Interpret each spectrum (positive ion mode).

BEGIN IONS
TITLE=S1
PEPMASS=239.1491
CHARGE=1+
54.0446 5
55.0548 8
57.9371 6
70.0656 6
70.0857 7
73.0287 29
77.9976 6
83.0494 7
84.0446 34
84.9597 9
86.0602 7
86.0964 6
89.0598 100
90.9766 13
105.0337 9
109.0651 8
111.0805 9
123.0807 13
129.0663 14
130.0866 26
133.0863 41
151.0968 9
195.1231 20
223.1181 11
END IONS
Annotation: C10H23O6+; most likely C10H22O6 as [M+H]+. No structure assigned. (p = 0.85). Eluted at 2.6 min.
Peak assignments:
- 223.1181 C9H19O6+ loss of CH4
- 195.1231 C8H19O5+ loss of C2H4O
- 151.0968 C6H15O4+ loss of C4H8O2
- 133.0863 C6H13O3+
- 123.0807 C8H11O+
- 111.0805 C7H11O+
- 109.0651 C7H9O+
- 105.0337 C7H5O+
- 89.0598 C4H9O2+
- 83.0494 C5H7O+
- 73.0287 C3H5O2+
- 55.0548 C4H7+
Candidates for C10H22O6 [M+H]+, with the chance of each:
- pentaethylene glycol, OCCOCCOCCOCCOCCO, p=0.39
- something else, p=0.61

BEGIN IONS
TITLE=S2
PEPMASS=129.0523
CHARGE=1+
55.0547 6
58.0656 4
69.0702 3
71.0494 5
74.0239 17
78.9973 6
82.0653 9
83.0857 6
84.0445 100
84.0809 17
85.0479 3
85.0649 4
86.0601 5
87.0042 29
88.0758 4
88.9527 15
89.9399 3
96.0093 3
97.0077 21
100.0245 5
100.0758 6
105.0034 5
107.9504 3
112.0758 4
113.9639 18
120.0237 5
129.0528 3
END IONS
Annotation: Fragments with one fitting formula: 84.0445 C4H6NO+, 74.0239 C2H4NO2+. Often a marker: 84.0445 (glutamate or glutamine fragment); isomers are possible. Eluted at 2.6 min.

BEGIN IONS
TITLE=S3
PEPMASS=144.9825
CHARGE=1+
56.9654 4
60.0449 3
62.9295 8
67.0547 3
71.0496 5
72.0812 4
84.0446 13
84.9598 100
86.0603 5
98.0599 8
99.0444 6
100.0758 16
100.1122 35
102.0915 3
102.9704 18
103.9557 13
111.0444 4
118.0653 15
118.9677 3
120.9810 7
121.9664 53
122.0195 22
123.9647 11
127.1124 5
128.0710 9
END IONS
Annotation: Reads as inorganic or metal-containing ion. (p = 0.80). Eluted at 2.6 min.

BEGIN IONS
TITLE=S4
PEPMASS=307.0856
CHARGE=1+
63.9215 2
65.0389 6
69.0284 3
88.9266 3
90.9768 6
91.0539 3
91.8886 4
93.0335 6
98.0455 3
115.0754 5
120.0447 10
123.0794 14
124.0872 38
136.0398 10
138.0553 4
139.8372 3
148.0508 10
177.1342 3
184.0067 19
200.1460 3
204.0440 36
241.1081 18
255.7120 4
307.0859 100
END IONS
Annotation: Likely Cc1cc(C)nc(NS(=O)(=O)c2ccc(NC=O)cc2)n1 (C13H14N4O3S, [M+H]+). Class: Benzene and substituted derivatives. (p = 0.71). Eluted at 2.4 min.
Peak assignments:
- 307.0859 precursor
- 241.1081 C13H13N4O+ loss of H2O2S
- 204.0440 C6H10N3O3S+
- 184.0067 C7H6NO3S+ from *S(=O)(=O)c1ccc(NC=O)cc1
- 148.0508 C7H6N3O+
- 138.0553 C7H8NO2+
- 136.0398 C7H6NO2+
- 124.0872 C6H10N3+ from *Nc1nc(C)cc(C)n1
- 123.0794 C6H9N3+•
- 120.0447 C7H6NO+ from *c1ccc(NC=O)cc1
- 115.0754 C6H11O2+
- 93.0335 C6H5O+
- 91.0539 C7H7+
- 65.0389 C5H5+
Candidates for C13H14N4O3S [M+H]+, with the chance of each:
- Cc1cc(C)nc(NS(=O)(=O)c2ccc(NC=O)cc2)n1, p=0.71
- something else, p=0.29

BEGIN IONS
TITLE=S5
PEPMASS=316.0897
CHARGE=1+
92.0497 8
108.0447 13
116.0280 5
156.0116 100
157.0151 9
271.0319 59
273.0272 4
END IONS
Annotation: Losses from the precursor: C2H7N to 271.0319. Fragments with one fitting formula: 108.0447 C6H6NO+, 92.0497 C6H6N+. Eluted at 2.5 min.

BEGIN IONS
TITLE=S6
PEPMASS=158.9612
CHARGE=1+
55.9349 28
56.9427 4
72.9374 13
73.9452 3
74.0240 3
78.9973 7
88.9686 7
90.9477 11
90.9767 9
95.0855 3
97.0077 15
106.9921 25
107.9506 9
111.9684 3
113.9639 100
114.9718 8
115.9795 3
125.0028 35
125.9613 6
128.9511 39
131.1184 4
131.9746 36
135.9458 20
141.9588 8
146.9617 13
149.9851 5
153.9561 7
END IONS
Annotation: Reads as inorganic or metal-containing ion. (p = 0.80). Eluted at 2.5 min.

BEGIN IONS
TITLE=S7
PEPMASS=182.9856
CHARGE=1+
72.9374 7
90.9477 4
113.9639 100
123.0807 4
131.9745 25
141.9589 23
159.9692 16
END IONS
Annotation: Reads as inorganic or metal-containing ion. (p = 0.80). Eluted at 2.5 min.

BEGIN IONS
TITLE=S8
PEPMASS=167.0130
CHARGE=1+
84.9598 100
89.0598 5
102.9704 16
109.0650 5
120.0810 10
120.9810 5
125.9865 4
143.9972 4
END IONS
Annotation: Reads as inorganic or metal-containing ion. (p = 0.80). Eluted at 2.6 min.

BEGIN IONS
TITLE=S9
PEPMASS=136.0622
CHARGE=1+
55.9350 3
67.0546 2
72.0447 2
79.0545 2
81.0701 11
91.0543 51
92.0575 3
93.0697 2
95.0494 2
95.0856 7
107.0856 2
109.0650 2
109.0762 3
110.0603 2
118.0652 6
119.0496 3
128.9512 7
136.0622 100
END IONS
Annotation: Best ion formula, uncertain: C5H6N5+. Eluted at 2.6 min.

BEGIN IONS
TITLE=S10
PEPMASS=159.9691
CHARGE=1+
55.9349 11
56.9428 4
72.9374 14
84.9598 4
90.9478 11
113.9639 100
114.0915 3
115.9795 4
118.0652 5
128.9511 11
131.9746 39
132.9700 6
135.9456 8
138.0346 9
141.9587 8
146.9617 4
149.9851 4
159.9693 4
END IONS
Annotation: Reads as inorganic or metal-containing ion. (p = 0.80). Eluted at 2.5 min.

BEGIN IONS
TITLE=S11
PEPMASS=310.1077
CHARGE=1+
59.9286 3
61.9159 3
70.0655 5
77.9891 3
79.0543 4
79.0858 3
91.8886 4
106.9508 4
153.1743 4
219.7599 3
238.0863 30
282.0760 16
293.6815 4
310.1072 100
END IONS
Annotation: C18H16NO4+; most likely C18H15NO4 as [M+H]+. No structure assigned. (p = 0.83). Eluted at 2.4 min.
Peak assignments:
- 310.1072 precursor
- 282.0760 C16H12NO4+ loss of C2H4
- 238.0863 C15H12NO2+ loss of C3H4O2
- 79.0543 C6H7+
- 70.0655 C4H8N+
Candidates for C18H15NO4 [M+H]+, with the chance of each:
- ethyl 4-(1,3-dioxo-4H-isoquinolin-2-yl)benzoate, CCOC(=O)c1ccc(N2C(=O)Cc3ccccc3C2=O)cc1, p=0.26
- CCn1c(-c2cccc(O)c2)cc(=O)c2cc(C(=O)O)ccc21, p=0.05
- ethyl N-(2-oxo-3-phenylchromen-7-yl)carbamate, CCOC(=O)Nc1ccc2cc(-c3ccccc3)c(=O)oc2c1, p=0.03
- 2-(3-ethoxy-4-hydroxyphenyl)quinoline-4-carboxylic acid, CCOc1cc(-c2cc(C(=O)O)c3ccccc3n2)ccc1O, p=0.03
- something else, p=0.63

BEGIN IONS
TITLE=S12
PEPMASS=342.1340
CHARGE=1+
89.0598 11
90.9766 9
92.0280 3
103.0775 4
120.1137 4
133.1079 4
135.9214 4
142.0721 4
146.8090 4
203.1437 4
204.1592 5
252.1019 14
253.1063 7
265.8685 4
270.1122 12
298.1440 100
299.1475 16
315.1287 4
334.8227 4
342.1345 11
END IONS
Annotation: Formula candidates: C19H20NO5+ (41% of fragment height). The first would be C19H19NO5 as [M+H]+. If C19H20NO5+: assigned ions: 298.1440 C18H20NO3+, 270.1122 C16H16NO3+, 252.1019 C16H14NO2+. Losses from the precursor: CO2 to 298.1440. Eluted at 2.6 min.

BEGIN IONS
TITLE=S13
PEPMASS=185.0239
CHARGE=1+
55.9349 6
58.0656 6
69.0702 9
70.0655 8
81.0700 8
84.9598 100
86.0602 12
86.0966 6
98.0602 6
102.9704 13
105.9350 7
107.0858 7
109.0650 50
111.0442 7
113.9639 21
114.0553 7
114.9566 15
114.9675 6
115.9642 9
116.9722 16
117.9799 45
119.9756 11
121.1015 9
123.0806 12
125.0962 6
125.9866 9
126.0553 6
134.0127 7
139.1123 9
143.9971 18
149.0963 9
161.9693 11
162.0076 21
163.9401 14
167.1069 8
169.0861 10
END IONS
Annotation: Reads as inorganic or metal-containing ion. (p = 0.80). Eluted at 2.5 min.

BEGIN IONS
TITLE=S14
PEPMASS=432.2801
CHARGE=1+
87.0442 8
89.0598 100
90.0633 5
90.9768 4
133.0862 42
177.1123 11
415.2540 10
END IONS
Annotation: Likely Nonaethylene glycol, OCCOCCOCCOCCOCCOCCOCCOCCOCCO (C18H38O10, [M+NH4]+). Class: Organooxygen compounds. (p = 0.86). Eluted at 2.5 min.
Peak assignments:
- 415.2540 C18H39O10+ loss of NH3
- 177.1123 C8H17O4+ from *CCOCCOCCOCCO
- 133.0862 C6H13O3+ from *CCOCCOCCO
- 89.0598 C4H9O2+ from *CCOCCO
- 87.0442 C4H7O2+
Candidates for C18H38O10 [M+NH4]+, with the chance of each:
- Nonaethylene glycol, OCCOCCOCCOCCOCCOCCOCCOCCOCCO, p=0.86
- something else, p=0.14

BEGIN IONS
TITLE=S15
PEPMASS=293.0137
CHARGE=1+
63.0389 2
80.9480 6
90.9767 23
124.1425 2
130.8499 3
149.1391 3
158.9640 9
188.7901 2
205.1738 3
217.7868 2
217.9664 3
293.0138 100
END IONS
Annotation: Ion formula C9H10N4NaO2S2+; adduct and structure open. This ion alone may not settle the call. Eluted at 2.5 min.

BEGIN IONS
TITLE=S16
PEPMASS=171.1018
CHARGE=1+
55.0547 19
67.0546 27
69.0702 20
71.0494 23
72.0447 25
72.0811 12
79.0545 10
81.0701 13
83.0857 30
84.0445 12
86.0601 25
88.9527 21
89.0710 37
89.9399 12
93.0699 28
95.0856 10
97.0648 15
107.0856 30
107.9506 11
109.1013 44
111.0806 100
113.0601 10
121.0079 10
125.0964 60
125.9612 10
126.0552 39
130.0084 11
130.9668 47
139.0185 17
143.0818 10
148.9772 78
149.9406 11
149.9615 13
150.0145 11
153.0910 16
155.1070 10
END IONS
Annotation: C9H15O3+; most likely C9H14O3 as [M+H]+. No structure assigned. (p = 0.89). Eluted at 2.5 min.
Peak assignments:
- 153.0910 C9H13O2+ loss of H2O
- 125.0964 C8H13O+ loss of CH2O2
- 113.0601 C6H9O2+ loss of C3H6O
- 111.0806 C7H11O+ loss of C2H4O2
- 109.1013 C8H13+ loss of CH2O3
- 107.0856 C8H11+ loss of CH2O2 + H2O
- 97.0648 C6H9O+ loss of C3H6O2
- 95.0856 C7H11+ loss of C2H4O3
- 93.0699 C7H9+ loss of C2H6O3
- 83.0857 C6H11+ loss of C3H4O3
- 81.0701 C6H9+ loss of C3H6O3
- 79.0545 C6H7+ loss of C3H8O3
- 71.0494 C4H7O+
- 69.0702 C5H9+
- 67.0546 C5H7+
- 55.0547 C4H7+

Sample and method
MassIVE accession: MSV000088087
